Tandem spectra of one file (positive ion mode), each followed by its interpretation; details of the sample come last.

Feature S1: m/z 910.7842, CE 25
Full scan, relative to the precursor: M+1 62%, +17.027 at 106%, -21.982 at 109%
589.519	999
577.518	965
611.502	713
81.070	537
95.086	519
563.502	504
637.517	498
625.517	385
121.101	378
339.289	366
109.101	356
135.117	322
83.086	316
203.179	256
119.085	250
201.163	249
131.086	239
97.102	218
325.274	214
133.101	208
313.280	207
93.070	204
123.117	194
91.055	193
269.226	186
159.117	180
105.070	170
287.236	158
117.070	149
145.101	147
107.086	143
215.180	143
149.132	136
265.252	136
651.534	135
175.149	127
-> Ion formula probably C58H104NO6+. It comes off at 1023 s.
Peak formulas, by exact mass: 651.534 C43H71O4+; 611.502 C40H67O4+; 589.519 C38H69O4+; 577.518 C37H69O4+; 339.289 C21H39O3+; 325.274 C20H37O3+; 269.226 C20H29+; 265.252 C18H33O+; 215.180 C16H23+; 203.179 C15H23+; 201.163 C15H21+; 175.149 C13H19+; 159.117 C12H15+; 149.132 C11H17+; 145.101 C11H13+; 135.117 C10H15+; 133.101 C10H13+; 131.086 C10H11+; 123.117 C9H15+; 121.101 C9H13+; 119.085 C9H11+; 117.070 C9H9+; 109.101 C8H13+; 107.086 C8H11+; 105.070 C8H9+; 97.102 C7H13+; 95.086 C7H11+; 93.070 C7H9+; 91.055 C7H7+; 83.086 C6H11+; 81.070 C6H9+

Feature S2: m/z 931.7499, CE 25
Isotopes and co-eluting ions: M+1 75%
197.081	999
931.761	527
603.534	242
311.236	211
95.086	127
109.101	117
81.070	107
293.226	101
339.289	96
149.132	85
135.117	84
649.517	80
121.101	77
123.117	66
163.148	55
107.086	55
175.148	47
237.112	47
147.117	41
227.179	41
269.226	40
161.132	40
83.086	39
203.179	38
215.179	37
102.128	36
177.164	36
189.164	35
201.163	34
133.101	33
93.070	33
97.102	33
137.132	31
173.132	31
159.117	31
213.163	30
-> Fragments with one fitting formula: 163.148 C12H19+, 149.132 C11H17+, 135.117 C10H15+, 123.117 C9H15+, 121.101 C9H13+, 109.101 C8H13+, 107.086 C8H11+, 95.086 C7H11+, 81.070 C6H9+. No confident formula. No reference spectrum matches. It comes off at 1023 s.

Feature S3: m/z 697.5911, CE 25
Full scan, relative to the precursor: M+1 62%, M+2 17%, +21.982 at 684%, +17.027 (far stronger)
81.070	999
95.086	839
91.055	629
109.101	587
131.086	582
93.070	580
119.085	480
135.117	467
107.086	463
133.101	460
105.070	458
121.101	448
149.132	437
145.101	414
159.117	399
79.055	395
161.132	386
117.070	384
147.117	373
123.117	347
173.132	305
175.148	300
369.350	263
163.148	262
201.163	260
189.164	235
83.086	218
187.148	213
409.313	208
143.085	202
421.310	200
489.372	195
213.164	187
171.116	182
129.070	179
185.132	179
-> Ranked ion formulas (unconfirmed): C49H77O2+, score 0.83. If right, neutral C49H76O2, [M+H]+. If C49H77O2+: peaks explained: 489.372 C34H49O2+, 421.310 C29H41O2+, 213.164 C16H21+, 201.163 C15H21+, 189.164 C14H21+, 187.148 C14H19+, 185.132 C14H17+, 175.148 C13H19+, 173.132 C13H17+, 171.116 C13H15+, 163.148 C12H19+, 161.132 C12H17+, 159.117 C12H15+, 149.132 C11H17+, 147.117 C11H15+, 145.101 C11H13+, 143.085 C11H11+, 135.117 C10H15+, 133.101 C10H13+, 131.086 C10H11+, 129.070 C10H9+, 123.117 C9H15+, 121.101 C9H13+, 119.085 C9H11+, 117.070 C9H9+, 109.101 C8H13+, 107.086 C8H11+, 105.070 C8H9+, 95.086 C7H11+, 93.070 C7H9+, 91.055 C7H7+, 83.086 C6H11+, 81.070 C6H9+, 79.055 C6H7+. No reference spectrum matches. It comes off at 1024 s.

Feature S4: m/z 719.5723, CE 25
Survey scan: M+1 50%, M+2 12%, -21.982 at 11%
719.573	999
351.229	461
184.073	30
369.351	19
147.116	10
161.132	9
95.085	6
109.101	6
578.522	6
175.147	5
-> Likely the lipid CE 22:6 (C49H76O2, [M+Na]+). It comes off at 1022 s.
Peak formulas, by exact mass: 719.573 precursor; 369.351 C27H45+; 351.229 C22H32NaO2+

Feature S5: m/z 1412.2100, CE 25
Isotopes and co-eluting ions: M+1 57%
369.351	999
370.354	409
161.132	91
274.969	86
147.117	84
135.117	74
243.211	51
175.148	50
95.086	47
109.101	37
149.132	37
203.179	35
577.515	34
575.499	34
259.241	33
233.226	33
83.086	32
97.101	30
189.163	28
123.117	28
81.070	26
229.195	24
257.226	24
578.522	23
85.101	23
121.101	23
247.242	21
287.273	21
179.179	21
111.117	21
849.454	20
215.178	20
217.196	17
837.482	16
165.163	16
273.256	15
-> Fragments with one fitting formula: 161.132 C12H17+, 147.117 C11H15+, 135.117 C10H15+. No confident formula. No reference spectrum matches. It comes off at 1024 s.

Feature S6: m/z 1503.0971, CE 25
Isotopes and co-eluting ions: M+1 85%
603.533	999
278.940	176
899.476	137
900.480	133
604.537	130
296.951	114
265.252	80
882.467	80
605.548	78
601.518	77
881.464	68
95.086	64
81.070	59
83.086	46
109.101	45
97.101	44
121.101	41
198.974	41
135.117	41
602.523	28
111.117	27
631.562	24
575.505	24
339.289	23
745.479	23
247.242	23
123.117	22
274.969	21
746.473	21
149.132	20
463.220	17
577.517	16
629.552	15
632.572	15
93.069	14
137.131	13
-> Ion formula probably C83H158NO17P2+. Some main peaks are unassigned, so the spectrum may be mixed. It comes off at 1024 s.

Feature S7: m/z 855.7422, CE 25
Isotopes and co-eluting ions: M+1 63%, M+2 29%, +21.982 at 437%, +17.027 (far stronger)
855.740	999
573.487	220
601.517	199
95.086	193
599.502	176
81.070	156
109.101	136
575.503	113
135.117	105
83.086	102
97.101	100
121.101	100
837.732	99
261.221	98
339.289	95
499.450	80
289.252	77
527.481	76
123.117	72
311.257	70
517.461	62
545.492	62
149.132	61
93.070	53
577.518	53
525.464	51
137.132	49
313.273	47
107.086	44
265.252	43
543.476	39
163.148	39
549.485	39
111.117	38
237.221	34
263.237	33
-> Ion formula probably C55H99O6+. It comes off at 1020 s.
Peak formulas, by exact mass: 855.740 precursor; 837.732 C55H97O5+ (H2O lost); 577.518 C37H69O4+; 575.503 C37H67O4+; 573.487 C37H65O4+; 545.492 C36H65O3+; 527.481 C36H63O2+; 517.461 C34H61O3+; 339.289 C21H39O3+; 313.273 C19H37O3+; 289.252 C20H33O+; 265.252 C18H33O+; 263.237 C18H31O+; 261.221 C18H29O+; 237.221 C16H29O+; 163.148 C12H19+; 149.132 C11H17+; 137.132 C10H17+; 135.117 C10H15+; 123.117 C9H15+; 121.101 C9H13+; 111.117 C8H15+; 109.101 C8H13+; 107.086 C8H11+; 97.101 C7H13+; 95.086 C7H11+; 93.070 C7H9+; 83.086 C6H11+; 81.070 C6H9+

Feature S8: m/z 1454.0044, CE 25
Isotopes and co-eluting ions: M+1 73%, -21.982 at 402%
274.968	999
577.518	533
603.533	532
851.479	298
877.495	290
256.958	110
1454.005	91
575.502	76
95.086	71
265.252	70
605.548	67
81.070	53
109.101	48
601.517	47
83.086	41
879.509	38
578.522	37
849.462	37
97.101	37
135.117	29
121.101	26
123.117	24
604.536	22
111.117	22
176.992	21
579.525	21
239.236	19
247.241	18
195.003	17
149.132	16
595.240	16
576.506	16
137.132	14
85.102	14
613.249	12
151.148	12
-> The ion is C79H148NaO17P2+. This ion alone may not settle the call. Some main peaks are unassigned, so the spectrum may be mixed. It comes off at 1021 s.

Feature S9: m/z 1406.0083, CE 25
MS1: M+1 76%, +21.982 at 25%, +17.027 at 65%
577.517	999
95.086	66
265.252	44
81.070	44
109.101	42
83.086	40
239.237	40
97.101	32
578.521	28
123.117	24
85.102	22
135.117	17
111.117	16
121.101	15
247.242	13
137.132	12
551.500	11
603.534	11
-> The ion is C77H147O17P2+. Some main peaks are unassigned, so the spectrum may be mixed. It comes off at 1021 s.

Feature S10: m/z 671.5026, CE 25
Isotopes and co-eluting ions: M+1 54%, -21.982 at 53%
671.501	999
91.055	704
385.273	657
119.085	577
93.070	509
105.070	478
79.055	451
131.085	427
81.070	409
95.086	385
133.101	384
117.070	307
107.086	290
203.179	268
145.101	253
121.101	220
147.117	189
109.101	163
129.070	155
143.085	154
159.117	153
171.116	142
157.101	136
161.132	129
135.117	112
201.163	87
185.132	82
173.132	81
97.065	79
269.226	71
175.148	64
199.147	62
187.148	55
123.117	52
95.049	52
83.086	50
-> Ion formula probably C45H67O4+. It comes off at 1020 s.
Peak formulas, by exact mass: 671.501 precursor; 203.179 C15H23+; 187.148 C14H19+; 185.132 C14H17+; 175.148 C13H19+; 173.132 C13H17+; 171.116 C13H15+; 161.132 C12H17+; 159.117 C12H15+; 157.101 C12H13+; 147.117 C11H15+; 145.101 C11H13+; 143.085 C11H11+; 135.117 C10H15+; 133.101 C10H13+; 131.085 C10H11+; 129.070 C10H9+; 123.117 C9H15+; 121.101 C9H13+; 119.085 C9H11+; 117.070 C9H9+; 109.101 C8H13+; 107.086 C8H11+; 105.070 C8H9+; 97.065 C6H9O+; 95.086 C7H11+; 95.049 C6H7O+; 93.070 C7H9+; 91.055 C7H7+; 83.086 C6H11+; 81.070 C6H9+; 79.055 C6H7+

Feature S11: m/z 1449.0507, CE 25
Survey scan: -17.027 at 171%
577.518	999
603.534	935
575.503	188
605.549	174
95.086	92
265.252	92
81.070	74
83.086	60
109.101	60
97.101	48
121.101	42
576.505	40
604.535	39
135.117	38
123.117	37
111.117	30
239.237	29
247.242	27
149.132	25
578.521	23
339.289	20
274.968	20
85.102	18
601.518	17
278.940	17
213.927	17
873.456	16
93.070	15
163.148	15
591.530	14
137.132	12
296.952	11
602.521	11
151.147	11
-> The ion is C79H152NO17P2+. Some main peaks are unassigned, so the spectrum may be mixed. It comes off at 1025 s.

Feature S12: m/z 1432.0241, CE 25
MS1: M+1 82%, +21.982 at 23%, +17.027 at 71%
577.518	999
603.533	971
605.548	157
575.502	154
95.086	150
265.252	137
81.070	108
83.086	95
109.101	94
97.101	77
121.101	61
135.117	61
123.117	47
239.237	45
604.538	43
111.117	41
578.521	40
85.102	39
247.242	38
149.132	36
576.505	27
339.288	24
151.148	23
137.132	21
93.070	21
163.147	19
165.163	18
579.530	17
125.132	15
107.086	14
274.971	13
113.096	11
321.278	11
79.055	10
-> The ion is C79H149O17P2+. Some main peaks are unassigned, so the spectrum may be mixed. It comes off at 1023 s.

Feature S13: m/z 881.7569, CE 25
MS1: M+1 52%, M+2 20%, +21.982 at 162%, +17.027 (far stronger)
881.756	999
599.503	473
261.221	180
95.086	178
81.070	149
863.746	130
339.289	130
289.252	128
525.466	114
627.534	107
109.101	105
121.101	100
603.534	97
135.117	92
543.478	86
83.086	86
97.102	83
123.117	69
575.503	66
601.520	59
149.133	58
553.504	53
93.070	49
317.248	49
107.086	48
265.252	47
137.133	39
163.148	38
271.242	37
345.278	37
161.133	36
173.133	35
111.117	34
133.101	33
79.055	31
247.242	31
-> Ion C57H101O6+, likely [M+H]+ of C57H100O6; structure open. Class: Glycerolipids. It comes off at 1022 s.
Peak formulas, by exact mass: 881.756 precursor; 627.534 C41H71O4+; 603.534 C39H71O4+; 601.520 C39H69O4+; 599.503 C39H67O4+; 575.503 C37H67O4+; 543.478 C36H63O3+; 525.466 C36H61O2+; 339.289 C21H39O3+; 317.248 C21H33O2+; 289.252 C20H33O+; 271.242 C20H31+; 265.252 C18H33O+; 261.221 C18H29O+; 247.242 C18H31+; 173.133 C13H17+; 163.148 C12H19+; 161.133 C12H17+; 149.133 C11H17+; 137.133 C10H17+; 135.117 C10H15+; 133.101 C10H13+; 123.117 C9H15+; 121.101 C9H13+; 111.117 C8H15+; 109.101 C8H13+; 107.086 C8H11+; 97.102 C7H13+; 95.086 C7H11+; 93.070 C7H9+; 83.086 C6H11+; 81.070 C6H9+; 79.055 C6H7+

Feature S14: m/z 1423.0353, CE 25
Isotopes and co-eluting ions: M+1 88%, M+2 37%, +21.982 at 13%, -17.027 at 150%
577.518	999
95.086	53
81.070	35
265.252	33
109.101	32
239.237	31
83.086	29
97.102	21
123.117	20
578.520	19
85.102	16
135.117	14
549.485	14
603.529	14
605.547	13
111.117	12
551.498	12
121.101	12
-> The ion is C77H150NO17P2+. Some main peaks are unassigned, so the spectrum may be mixed. It comes off at 1023 s.

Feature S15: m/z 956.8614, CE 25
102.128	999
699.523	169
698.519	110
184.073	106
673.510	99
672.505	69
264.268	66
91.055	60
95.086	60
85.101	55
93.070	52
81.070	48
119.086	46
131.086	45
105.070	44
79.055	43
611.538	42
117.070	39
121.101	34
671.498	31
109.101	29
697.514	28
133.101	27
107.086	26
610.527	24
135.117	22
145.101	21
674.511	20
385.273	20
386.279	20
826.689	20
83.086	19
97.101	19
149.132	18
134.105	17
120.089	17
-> Ion formula probably C61H114NO6+. The spectrum may be mixed. It comes off at 1021 s.
Peak formulas, by exact mass: 264.268 C18H34N+; 184.073 C9H12O4+•; 131.086 C10H11+; 119.086 C9H11+; 105.070 C8H9+; 95.086 C7H11+; 93.070 C7H9+; 91.055 C7H7+; 85.101 C6H13+; 81.070 C6H9+; 79.055 C6H7+

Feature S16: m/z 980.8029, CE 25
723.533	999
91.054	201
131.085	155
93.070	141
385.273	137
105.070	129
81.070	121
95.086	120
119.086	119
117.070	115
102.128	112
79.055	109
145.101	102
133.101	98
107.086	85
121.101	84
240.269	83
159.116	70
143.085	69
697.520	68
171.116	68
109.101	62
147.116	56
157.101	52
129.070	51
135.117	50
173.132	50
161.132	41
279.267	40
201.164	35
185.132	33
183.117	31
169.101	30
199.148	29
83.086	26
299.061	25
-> Ion formula probably C65H106NO5+. This ion alone may not settle the call. It comes off at 1025 s.
Peak formulas, by exact mass: 723.533 C49H71O4+; 697.520 C47H69O4+; 240.269 C16H34N+; 173.132 C13H17+; 171.116 C13H15+; 161.132 C12H17+; 159.116 C12H15+; 157.101 C12H13+; 147.116 C11H15+; 145.101 C11H13+; 143.085 C11H11+; 135.117 C10H15+; 133.101 C10H13+; 131.085 C10H11+; 129.070 C10H9+; 121.101 C9H13+; 119.086 C9H11+; 117.070 C9H9+; 109.101 C8H13+; 107.086 C8H11+; 105.070 C8H9+; 102.128 C6H16N+; 95.086 C7H11+; 93.070 C7H9+; 91.054 C7H7+; 81.070 C6H9+; 79.055 C6H7+

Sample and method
Source: Homo sapiens
Mass spectrometer: ABI Sciex 6600 TripleTOF
Sample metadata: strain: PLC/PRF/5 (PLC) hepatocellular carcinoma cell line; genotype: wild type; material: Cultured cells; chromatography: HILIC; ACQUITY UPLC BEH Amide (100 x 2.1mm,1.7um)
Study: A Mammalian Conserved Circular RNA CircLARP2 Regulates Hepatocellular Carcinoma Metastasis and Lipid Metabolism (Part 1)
